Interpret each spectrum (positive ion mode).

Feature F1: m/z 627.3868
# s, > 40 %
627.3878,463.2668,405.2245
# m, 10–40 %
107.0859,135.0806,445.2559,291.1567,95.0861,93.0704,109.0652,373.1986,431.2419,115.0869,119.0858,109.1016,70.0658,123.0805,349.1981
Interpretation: Low-mass fragments fit 135.0806 C9H11O+, 123.0805 C8H11O+, 119.0858 C9H11+, 115.0869 C5H11N2O+, 109.1016 C8H13+, 109.0652 C7H9O+, 107.0859 C8H11+, 95.0861 C7H11+, 93.0704 C7H9+. Retention 12.0 min.

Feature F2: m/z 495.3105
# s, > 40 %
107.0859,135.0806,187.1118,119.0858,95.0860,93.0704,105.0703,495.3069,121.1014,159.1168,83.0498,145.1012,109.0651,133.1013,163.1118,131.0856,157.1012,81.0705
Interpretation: Tentative formulas, best first: C31H43O5+ 0.87. If C31H43O5+: fragments: 187.1118 C13H15O+, 163.1118 C11H15O+, 159.1168 C12H15+, 157.1012 C12H13+, 145.1012 C11H13+, 135.0806 C9H11O+, 133.1013 C10H13+, 131.0856 C10H11+, 121.1014 C9H13+, 119.0858 C9H11+, 109.0651 C7H9O+, 107.0859 C8H11+, 105.0703 C8H9+, 95.0860 C7H11+, 93.0704 C7H9+, 83.0498 C5H7O+, 81.0705 C6H9+. Retention 12.0 min.

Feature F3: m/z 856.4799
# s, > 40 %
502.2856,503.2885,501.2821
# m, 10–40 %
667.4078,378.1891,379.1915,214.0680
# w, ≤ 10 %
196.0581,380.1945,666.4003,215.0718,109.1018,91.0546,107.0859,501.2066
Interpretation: Best ion formula, uncertain: C45H71NNaO13+. Estimated probability 0.64. Retention 12.3 min.
Peak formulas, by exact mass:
m/z 196.0581 C7H11NNaO4+
m/z 214.0680 C7H13NNaO5+
m/z 378.1891 C18H29NNaO6+
m/z 379.1915 C24H27O4+
m/z 501.2821 C27H42NaO7+
m/z 502.2856 C21H44NO12+
m/z 503.2885 C28H41NO7+•
m/z 667.4078 C36H59O11+
Ranked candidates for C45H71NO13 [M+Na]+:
0.07 CC=CC1OC(O)(C(C)C(O)C(C)C2OC(=O)C(OC)=CC(C)=CC(C)C(O)C(CC)C=C(C)CC(C)=CC=CC2O)CC(OC2CC(O)C(OC(N)=O)C(C)O2)C1C (in silico)
0.05 CC=CC1OC(O)(C(C)C(O)C(C)C2OC(=O)C(OC)=CC(C)=CC(C)C(O)C(C)C=C(C)CC(C)=CC=CC2OC)CC(OC2CC(O)C(OC(N)=O)C(C)O2)C1C (in silico)
0.88 something else

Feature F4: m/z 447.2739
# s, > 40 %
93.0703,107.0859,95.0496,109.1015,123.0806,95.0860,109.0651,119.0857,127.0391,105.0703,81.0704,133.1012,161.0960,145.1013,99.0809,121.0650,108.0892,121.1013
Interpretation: Best ion formula, uncertain: C26H39O6+. Estimated probability 0.86. Retention 12.1 min.
Peak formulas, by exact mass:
m/z 81.0704 C6H9+
m/z 93.0703 C7H9+
m/z 95.0496 C6H7O+
m/z 95.0860 C7H11+
m/z 99.0809 C6H11O+
m/z 105.0703 C8H9+
m/z 107.0859 C8H11+
m/z 109.0651 C7H9O+
m/z 109.1015 C8H13+
m/z 119.0857 C9H11+
m/z 121.0650 C8H9O+
m/z 121.1013 C9H13+
m/z 123.0806 C8H11O+
m/z 127.0391 C6H7O3+
m/z 133.1012 C10H13+
m/z 145.1013 C11H13+
m/z 161.0960 C11H13O+

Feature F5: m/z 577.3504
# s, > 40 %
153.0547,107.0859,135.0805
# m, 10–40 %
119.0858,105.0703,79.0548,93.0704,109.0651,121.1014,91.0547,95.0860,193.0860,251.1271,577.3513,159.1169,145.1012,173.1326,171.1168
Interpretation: Best ion formula, uncertain: C34H50NaO6+. This ion alone may not settle the call. Estimated probability 0.80. Retention 12.4 min.
Peak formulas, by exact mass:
m/z 79.0548 C6H7+
m/z 91.0547 C7H7+
m/z 93.0704 C7H9+
m/z 95.0860 C7H11+
m/z 105.0703 C8H9+
m/z 107.0859 C8H11+
m/z 109.0651 C7H9O+
m/z 119.0858 C9H11+
m/z 121.1014 C9H13+
m/z 135.0805 C9H11O+
m/z 145.1012 C11H13+
m/z 153.0547 C8H9O3+
m/z 159.1169 C12H15+
m/z 171.1168 C13H15+
m/z 173.1326 C13H17+
m/z 193.0860 C11H13O3+
m/z 577.3513 precursor

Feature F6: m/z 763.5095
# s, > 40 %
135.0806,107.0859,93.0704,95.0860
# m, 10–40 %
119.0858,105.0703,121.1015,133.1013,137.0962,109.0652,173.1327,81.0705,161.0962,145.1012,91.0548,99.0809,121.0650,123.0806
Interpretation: Low-mass fragments fit 173.1327 C13H17+, 145.1012 C11H13+, 137.0962 C9H13O+, 135.0806 C9H11O+, 133.1013 C10H13+, 123.0806 C8H11O+, 121.1015 C9H13+, 121.0650 C8H9O+, 119.0858 C9H11+, 109.0652 C7H9O+, 107.0859 C8H11+, 105.0703 C8H9+, 99.0809 C6H11O+, 95.0860 C7H11+, 93.0704 C7H9+, 91.0548 C7H7+, 81.0705 C6H9+. Often a marker: 91.0548 (benzyl or tropylium); isomers are possible. Retention 12.4 min.

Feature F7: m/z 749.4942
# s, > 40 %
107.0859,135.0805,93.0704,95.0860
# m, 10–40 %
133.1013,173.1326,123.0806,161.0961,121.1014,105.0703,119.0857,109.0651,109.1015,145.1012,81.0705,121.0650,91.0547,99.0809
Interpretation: Tentative formulas, best first: C41H69N2O10+ 0.35. Low-mass fragments fit 173.1326 C13H17+, 161.0961 C11H13O+, 145.1012 C11H13+, 135.0805 C9H11O+, 133.1013 C10H13+, 123.0806 C8H11O+, 121.1014 C9H13+, 121.0650 C8H9O+, 119.0857 C9H11+, 109.1015 C8H13+, 109.0651 C7H9O+, 107.0859 C8H11+, 105.0703 C8H9+, 99.0809 C6H11O+, 95.0860 C7H11+, 93.0704 C7H9+, 91.0547 C7H7+, 81.0705 C6H9+. Often a marker: 91.0547 (benzyl or tropylium); isomers are possible. Retention 12.1 min.

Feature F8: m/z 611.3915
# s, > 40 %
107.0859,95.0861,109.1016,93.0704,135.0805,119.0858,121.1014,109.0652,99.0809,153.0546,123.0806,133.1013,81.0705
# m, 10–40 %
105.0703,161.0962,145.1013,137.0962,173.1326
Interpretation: Tentative formulas, best first: C30H60O10P+ 0.38; C35H56NaO7+ 0.10. Low-mass fragments fit 173.1326 C13H17+, 153.0546 C8H9O3+, 145.1013 C11H13+, 137.0962 C9H13O+, 135.0805 C9H11O+, 133.1013 C10H13+, 123.0806 C8H11O+, 121.1014 C9H13+, 119.0858 C9H11+, 109.1016 C8H13+, 109.0652 C7H9O+, 107.0859 C8H11+, 105.0703 C8H9+, 99.0809 C6H11O+, 95.0861 C7H11+, 93.0704 C7H9+. Retention 12.4 min.

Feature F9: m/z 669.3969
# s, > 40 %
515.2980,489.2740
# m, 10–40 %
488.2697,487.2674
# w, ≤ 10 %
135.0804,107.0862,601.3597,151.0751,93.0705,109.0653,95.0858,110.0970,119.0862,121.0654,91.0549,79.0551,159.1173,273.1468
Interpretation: Low-mass fragments fit 135.0804 C9H11O+, 109.0653 C7H9O+. Retention 12.0 min.

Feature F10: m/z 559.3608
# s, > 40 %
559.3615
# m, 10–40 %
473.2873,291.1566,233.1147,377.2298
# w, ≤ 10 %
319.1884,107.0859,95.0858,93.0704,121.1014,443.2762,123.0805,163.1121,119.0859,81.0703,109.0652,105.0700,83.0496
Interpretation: Tentative formulas, best first: C31H52NaO7+ 0.33. Low-mass fragments fit 163.1121 C11H15O+, 123.0805 C8H11O+, 121.1014 C9H13+, 119.0859 C9H11+, 109.0652 C7H9O+, 107.0859 C8H11+, 105.0700 C8H9+, 95.0858 C7H11+, 93.0704 C7H9+, 83.0496 C5H7O+, 81.0703 C6H9+. Retention 11.9 min.

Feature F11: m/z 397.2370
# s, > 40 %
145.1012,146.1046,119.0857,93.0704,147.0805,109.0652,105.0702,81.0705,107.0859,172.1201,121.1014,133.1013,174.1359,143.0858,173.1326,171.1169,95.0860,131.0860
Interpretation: Best ion formula, uncertain: C25H33O4+. Estimated probability 0.80. Retention 12.2 min.
Peak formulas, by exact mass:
m/z 81.0705 C6H9+
m/z 93.0704 C7H9+
m/z 95.0860 C7H11+
m/z 105.0702 C8H9+
m/z 107.0859 C8H11+
m/z 109.0652 C7H9O+
m/z 119.0857 C9H11+
m/z 121.1014 C9H13+
m/z 131.0860 C10H11+
m/z 133.1013 C10H13+
m/z 143.0858 C11H11+
m/z 145.1012 C11H13+
m/z 147.0805 C10H11O+
m/z 171.1169 C13H15+
m/z 173.1326 C13H17+
Ranked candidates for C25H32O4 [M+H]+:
0.13 CC(C=CC=C(C)CCCc1ccoc1)=CCCC(C)C=C1OC(=O)C(C)=C1O
0.09 CC(=CC1C=C(C)C2CCC(C)C2C12OC(O)=C(C)C2=O)CCCc1ccoc1
0.04 CC(=CC=CC1(C)CCCc2ccoc21)CCCC(C)C=C1OC(=O)C(C)=C1O
0.74 something else

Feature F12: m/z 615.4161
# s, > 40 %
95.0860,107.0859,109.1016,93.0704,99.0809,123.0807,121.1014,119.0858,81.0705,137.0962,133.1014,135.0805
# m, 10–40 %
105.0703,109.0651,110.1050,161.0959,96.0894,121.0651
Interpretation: Tentative formulas, best first: C39H55N2O4+ 0.12. Low-mass fragments fit 161.0959 C11H13O+, 137.0962 C9H13O+, 135.0805 C9H11O+, 133.1014 C10H13+, 123.0807 C8H11O+, 121.1014 C9H13+, 121.0651 C8H9O+, 119.0858 C9H11+, 109.1016 C8H13+, 109.0651 C7H9O+, 107.0859 C8H11+, 105.0703 C8H9+, 99.0809 C6H11O+, 95.0860 C7H11+, 93.0704 C7H9+, 81.0705 C6H9+. Retention 12.3 min.

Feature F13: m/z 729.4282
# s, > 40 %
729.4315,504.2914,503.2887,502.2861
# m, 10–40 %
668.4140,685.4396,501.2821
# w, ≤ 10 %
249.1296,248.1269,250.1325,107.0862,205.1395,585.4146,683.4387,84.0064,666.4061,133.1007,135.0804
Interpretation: Best ion formula, uncertain: C38H62N2NaO10+. Estimated probability 0.51. Retention 12.1 min.
Peak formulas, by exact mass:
m/z 248.1269 C12H19NNaO3+
m/z 503.2887 C28H41NO7+•
m/z 668.4140 C37H59NNaO8+
m/z 685.4396 C37H62N2NaO8+
m/z 729.4315 precursor

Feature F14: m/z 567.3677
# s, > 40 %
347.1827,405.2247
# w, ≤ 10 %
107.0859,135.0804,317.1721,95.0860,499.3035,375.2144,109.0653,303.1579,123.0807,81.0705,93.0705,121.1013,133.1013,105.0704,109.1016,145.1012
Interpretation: Ion formula C35H51O6+; adduct and structure open. This ion alone may not settle the call. Retention 11.9 min.

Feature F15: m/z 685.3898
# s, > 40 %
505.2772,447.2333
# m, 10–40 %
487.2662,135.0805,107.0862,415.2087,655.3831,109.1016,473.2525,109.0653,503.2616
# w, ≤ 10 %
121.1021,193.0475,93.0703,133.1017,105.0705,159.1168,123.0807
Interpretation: C37H58NaO10+; most likely C37H58O10 as [M+Na]+. No structure assigned. This scan alone may not settle the call. Estimated probability 0.85. Retention 12.0 min.
Peak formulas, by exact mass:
m/z 93.0703 C7H9+
m/z 105.0705 C8H9+
m/z 107.0862 C8H11+
m/z 109.0653 C7H9O+
m/z 109.1016 C8H13+
m/z 121.1021 C9H13+
m/z 123.0807 C8H11O+
m/z 133.1017 C10H13+
m/z 135.0805 C9H11O+
m/z 159.1168 C12H15+
m/z 193.0475 C8H10NaO4+
m/z 415.2087 C22H32NaO6+
m/z 473.2525 C25H38NaO7+
m/z 487.2662 C26H40NaO7+
m/z 503.2616 C26H40NaO8+
m/z 505.2772 C26H42NaO8+
m/z 655.3831 C36H56NaO9+

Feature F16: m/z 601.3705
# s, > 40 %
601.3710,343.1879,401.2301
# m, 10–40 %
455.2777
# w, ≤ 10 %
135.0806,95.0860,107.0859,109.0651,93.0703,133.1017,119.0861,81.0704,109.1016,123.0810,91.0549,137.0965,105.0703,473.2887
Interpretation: Tentative formulas, best first: C28H58O11P+ 0.25; C33H54NaO8+ 0.23. Low-mass fragments fit 137.0965 C9H13O+, 135.0806 C9H11O+, 133.1017 C10H13+, 123.0810 C8H11O+, 119.0861 C9H11+, 109.1016 C8H13+, 109.0651 C7H9O+, 107.0859 C8H11+, 95.0860 C7H11+, 93.0703 C7H9+, 81.0704 C6H9+. Retention 12.0 min.

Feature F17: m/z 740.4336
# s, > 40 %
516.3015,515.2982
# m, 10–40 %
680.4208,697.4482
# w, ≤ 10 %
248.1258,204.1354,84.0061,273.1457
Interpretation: Best ion formula, uncertain: C40H63NNaO10+. Retention 12.4 min.

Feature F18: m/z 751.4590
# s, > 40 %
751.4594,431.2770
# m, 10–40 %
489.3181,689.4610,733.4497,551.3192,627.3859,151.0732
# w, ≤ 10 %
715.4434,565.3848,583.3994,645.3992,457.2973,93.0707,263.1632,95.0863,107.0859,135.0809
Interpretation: Best ion formula, uncertain: C39H68NaO12+. Estimated probability 0.65. Retention 12.0 min.
Peak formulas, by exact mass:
m/z 93.0707 C7H9+
m/z 95.0863 C7H11+
m/z 107.0859 C8H11+
m/z 135.0809 C9H11O+
m/z 151.0732 C7H12NaO2+
m/z 263.1632 C14H24NaO3+
m/z 431.2770 C24H40NaO5+
m/z 489.3181 C27H46NaO6+
m/z 551.3192 C28H48NaO9+
m/z 689.4610 C38H66NaO9+
m/z 733.4497 C39H66NaO11+
m/z 751.4594 precursor
Ranked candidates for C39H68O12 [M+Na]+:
0.10 CCC1(C2OC(C3OC(CO)(OCCOC)C(C)CC3C)CC2C)CCC(C2(C)CCC3(CC(O)C(C)C(C(C)C(OC)C(C)C(=O)O)O3)O2)O1
0.90 something else

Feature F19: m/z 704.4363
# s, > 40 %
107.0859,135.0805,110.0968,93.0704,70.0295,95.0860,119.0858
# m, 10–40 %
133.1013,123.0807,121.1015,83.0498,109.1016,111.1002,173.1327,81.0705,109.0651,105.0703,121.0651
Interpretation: Best ion formula, uncertain: C39H62NO10+. Estimated probability 0.51. Retention 12.1 min.
Peak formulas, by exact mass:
m/z 70.0295 C3H4NO+
m/z 81.0705 C6H9+
m/z 83.0498 C5H7O+
m/z 93.0704 C7H9+
m/z 95.0860 C7H11+
m/z 105.0703 C8H9+
m/z 107.0859 C8H11+
m/z 109.0651 C7H9O+
m/z 109.1016 C8H13+
m/z 110.0968 C7H12N+
m/z 119.0858 C9H11+
m/z 121.0651 C8H9O+
m/z 121.1015 C9H13+
m/z 123.0807 C8H11O+
m/z 133.1013 C10H13+
m/z 135.0805 C9H11O+
m/z 173.1327 C13H17+

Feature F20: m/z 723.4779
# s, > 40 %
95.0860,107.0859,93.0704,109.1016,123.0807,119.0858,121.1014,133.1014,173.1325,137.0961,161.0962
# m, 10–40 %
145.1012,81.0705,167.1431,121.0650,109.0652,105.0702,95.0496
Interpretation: Tentative formulas, best first: C51H63O3+ 0.28. Low-mass fragments fit 173.1325 C13H17+, 167.1431 C11H19O+, 145.1012 C11H13+, 137.0961 C9H13O+, 133.1014 C10H13+, 123.0807 C8H11O+, 121.1014 C9H13+, 121.0650 C8H9O+, 119.0858 C9H11+, 109.1016 C8H13+, 109.0652 C7H9O+, 107.0859 C8H11+, 105.0702 C8H9+, 95.0860 C7H11+, 95.0496 C6H7O+, 93.0704 C7H9+, 81.0705 C6H9+. Retention 12.2 min.

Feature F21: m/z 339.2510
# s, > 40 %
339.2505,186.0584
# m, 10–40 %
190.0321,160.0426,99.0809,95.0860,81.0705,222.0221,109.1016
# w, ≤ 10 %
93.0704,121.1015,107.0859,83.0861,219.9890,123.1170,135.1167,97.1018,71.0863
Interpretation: Low-mass fragments fit 135.1167 C10H15+, 123.1170 C9H15+, 121.1015 C9H13+, 109.1016 C8H13+, 107.0859 C8H11+, 99.0809 C6H11O+, 97.1018 C7H13+, 95.0860 C7H11+, 93.0704 C7H9+, 83.0861 C6H11+, 81.0705 C6H9+. Retention 11.9 min.

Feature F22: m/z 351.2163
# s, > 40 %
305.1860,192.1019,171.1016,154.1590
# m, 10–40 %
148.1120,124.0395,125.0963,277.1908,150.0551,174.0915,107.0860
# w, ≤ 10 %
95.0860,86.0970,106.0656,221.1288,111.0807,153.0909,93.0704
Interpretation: Low-mass fragments fit 171.1016 C9H15O3+, 154.1590 C10H20N+, 148.1120 C10H14N+, 125.0963 C8H13O+, 124.0395 C6H6NO2+, 111.0807 C7H11O+, 107.0860 C8H11+, 106.0656 C7H8N+, 95.0860 C7H11+, 93.0704 C7H9+, 86.0970 C5H12N+. Retention 11.9 min.

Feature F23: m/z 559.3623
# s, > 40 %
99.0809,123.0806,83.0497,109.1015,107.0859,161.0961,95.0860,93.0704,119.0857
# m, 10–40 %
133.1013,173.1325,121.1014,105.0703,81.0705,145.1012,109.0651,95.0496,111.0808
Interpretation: Best ion formula, uncertain: C33H51O7+. Estimated probability 0.90. Retention 12.3 min.
Peak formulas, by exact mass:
m/z 81.0705 C6H9+
m/z 83.0497 C5H7O+
m/z 93.0704 C7H9+
m/z 95.0496 C6H7O+
m/z 95.0860 C7H11+
m/z 99.0809 C6H11O+
m/z 105.0703 C8H9+
m/z 107.0859 C8H11+
m/z 109.0651 C7H9O+
m/z 109.1015 C8H13+
m/z 111.0808 C7H11O+
m/z 119.0857 C9H11+
m/z 121.1014 C9H13+
m/z 123.0806 C8H11O+
m/z 133.1013 C10H13+
m/z 145.1012 C11H13+
m/z 161.0961 C11H13O+
m/z 173.1325 C13H17+

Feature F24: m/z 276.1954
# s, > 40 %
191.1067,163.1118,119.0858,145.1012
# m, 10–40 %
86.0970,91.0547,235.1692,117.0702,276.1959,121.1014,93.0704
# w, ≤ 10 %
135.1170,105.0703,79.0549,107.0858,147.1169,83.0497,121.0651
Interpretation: C17H26NO2+; most likely C17H25NO2 as [M+H]+. No structure assigned. Estimated probability 0.88. Retention 12.2 min.
Peak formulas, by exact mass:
m/z 79.0549 C6H7+
m/z 83.0497 C5H7O+
m/z 86.0970 C5H12N+
m/z 91.0547 C7H7+
m/z 93.0704 C7H9+
m/z 105.0703 C8H9+
m/z 107.0858 C8H11+
m/z 117.0702 C9H9+
m/z 119.0858 C9H11+
m/z 121.0651 C8H9O+
m/z 121.1014 C9H13+
m/z 135.1170 C10H15+
m/z 145.1012 C11H13+
m/z 147.1169 C11H15+
m/z 163.1118 C11H15O+
m/z 191.1067 C12H15O2+
m/z 235.1692 C15H23O2+
m/z 276.1959 precursor

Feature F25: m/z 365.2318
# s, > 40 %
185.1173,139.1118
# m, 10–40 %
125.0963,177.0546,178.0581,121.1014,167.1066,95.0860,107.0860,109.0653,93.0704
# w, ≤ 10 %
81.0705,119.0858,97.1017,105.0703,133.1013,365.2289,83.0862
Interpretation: Best ion formula, uncertain: C21H33O5+. This scan alone may not settle the call. Estimated probability 0.85. Retention 12.0 min.
Peak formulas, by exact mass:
m/z 81.0705 C6H9+
m/z 83.0862 C6H11+
m/z 93.0704 C7H9+
m/z 95.0860 C7H11+
m/z 97.1017 C7H13+
m/z 105.0703 C8H9+
m/z 107.0860 C8H11+
m/z 109.0653 C7H9O+
m/z 119.0858 C9H11+
m/z 121.1014 C9H13+
m/z 125.0963 C8H13O+
m/z 133.1013 C10H13+
m/z 139.1118 C9H15O+
m/z 167.1066 C10H15O2+
m/z 177.0546 C10H9O3+
m/z 185.1173 C10H17O3+
m/z 365.2289 precursor

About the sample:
Species: Streptomyces scabies
MS platform: Q Exactive
Study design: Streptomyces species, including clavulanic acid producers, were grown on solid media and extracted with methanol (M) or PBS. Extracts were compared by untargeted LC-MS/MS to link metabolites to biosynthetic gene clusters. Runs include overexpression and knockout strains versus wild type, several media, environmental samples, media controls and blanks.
Medium: YMS
Extract: methanol
Genotype: wild type
Title: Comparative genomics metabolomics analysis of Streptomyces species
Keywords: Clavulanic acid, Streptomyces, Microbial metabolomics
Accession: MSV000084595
